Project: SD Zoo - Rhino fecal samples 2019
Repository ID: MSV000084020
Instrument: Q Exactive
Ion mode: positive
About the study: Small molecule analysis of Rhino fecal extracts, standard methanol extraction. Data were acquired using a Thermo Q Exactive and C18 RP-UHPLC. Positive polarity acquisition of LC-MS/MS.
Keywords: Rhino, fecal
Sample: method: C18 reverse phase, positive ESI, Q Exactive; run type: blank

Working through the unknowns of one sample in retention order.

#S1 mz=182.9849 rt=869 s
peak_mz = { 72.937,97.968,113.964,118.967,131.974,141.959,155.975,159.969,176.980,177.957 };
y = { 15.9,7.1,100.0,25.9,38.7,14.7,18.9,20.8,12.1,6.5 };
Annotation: Likely inorganic or metal-containing ion. Confidence 0.80.

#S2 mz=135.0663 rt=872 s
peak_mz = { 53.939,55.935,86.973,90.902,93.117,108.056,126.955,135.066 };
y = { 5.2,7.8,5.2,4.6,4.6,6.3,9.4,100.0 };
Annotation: Composition C6H7N4+; not identified further. This scan alone may not settle the call.

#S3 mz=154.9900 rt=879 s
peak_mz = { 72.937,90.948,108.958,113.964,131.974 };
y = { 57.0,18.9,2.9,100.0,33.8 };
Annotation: Likely inorganic or metal-containing ion. Confidence 0.80.

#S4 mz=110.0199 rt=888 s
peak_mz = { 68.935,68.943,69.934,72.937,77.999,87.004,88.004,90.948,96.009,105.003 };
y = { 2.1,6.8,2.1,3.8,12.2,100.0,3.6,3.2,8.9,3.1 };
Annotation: Probably not a sample metabolite as such: magnesium adduct ion, MgC2H4N3O+. Confidence 0.92.

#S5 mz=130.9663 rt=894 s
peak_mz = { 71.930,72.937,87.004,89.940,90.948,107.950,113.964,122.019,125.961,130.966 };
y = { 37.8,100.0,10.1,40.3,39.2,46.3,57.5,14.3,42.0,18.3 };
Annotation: Likely inorganic or metal-containing ion. Confidence 0.80.

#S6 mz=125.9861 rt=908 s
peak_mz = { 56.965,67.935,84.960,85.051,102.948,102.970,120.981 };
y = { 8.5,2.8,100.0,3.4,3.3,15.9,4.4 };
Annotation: Probably not a sample metabolite as such: calcium adduct ion, CaC3H4NO2+. Confidence 0.65.

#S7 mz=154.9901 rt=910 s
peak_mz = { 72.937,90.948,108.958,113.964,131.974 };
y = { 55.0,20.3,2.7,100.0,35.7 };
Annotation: Likely inorganic or metal-containing ion. Confidence 0.80.

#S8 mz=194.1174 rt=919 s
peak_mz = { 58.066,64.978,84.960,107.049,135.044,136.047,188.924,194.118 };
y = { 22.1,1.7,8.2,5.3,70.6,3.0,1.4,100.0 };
assignment = ["C3H8N+","","","C7H7O+","C8H7O2+","","","C11H16NO2+ (precursor)"]
Annotation: [M]+ of C11H16NO2; best candidate, uncertain: (4-carboxyphenyl)methyl-trimethylazanium, C[N+](C)(C)Cc1ccc(C(=O)O)cc1. Confidence 0.57.
Structure candidates for C11H16NO2 [M]+, most likely first: (4-carboxyphenyl)methyl-trimethylazanium, C[N+](C)(C)Cc1ccc(C(=O)O)cc1, p=57%; (3-carboxyphenyl)methyl-trimethylazanium, C[N+](C)(C)Cc1cccc(C(=O)O)c1, p=6%; other, p=37%

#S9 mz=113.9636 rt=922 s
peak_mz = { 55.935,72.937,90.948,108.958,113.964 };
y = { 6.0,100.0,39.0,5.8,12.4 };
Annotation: Likely inorganic or metal-containing ion. Confidence 0.80.

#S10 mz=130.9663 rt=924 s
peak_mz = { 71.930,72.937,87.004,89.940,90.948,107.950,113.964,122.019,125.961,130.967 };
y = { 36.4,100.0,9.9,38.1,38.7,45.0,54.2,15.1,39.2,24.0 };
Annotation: Likely inorganic or metal-containing ion. Confidence 0.80.

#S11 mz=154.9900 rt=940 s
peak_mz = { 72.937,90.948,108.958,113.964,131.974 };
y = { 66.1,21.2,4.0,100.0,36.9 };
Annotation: Likely inorganic or metal-containing ion. Confidence 0.80.

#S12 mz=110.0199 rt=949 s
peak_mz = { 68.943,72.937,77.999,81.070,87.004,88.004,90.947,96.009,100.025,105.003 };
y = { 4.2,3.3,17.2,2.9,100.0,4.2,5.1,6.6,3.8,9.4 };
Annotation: Probably not a sample metabolite as such: magnesium adduct ion, MgC2H4N3O+. Confidence 0.92.

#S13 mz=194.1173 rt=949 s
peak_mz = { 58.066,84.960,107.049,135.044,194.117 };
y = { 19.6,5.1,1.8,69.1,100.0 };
assignment = ["C3H8N+","","","C8H7O2+","C11H16NO2+ (precursor)"]
Annotation: [M]+ of C11H16NO2; best candidate, uncertain: (4-carboxyphenyl)methyl-trimethylazanium, C[N+](C)(C)Cc1ccc(C(=O)O)cc1. Confidence 0.58.
Structure candidates for C11H16NO2 [M]+, most likely first: (4-carboxyphenyl)methyl-trimethylazanium, C[N+](C)(C)Cc1ccc(C(=O)O)cc1, p=58%; (3-carboxyphenyl)methyl-trimethylazanium, C[N+](C)(C)Cc1cccc(C(=O)O)c1, p=6%; other, p=36%

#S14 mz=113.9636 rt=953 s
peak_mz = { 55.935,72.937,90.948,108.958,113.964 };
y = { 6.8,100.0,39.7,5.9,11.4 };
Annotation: Likely inorganic or metal-containing ion. Confidence 0.80.

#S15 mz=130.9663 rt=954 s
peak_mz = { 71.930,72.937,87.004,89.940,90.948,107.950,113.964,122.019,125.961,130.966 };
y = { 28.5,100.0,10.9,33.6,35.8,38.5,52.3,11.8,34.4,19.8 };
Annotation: Likely inorganic or metal-containing ion. Confidence 0.80.
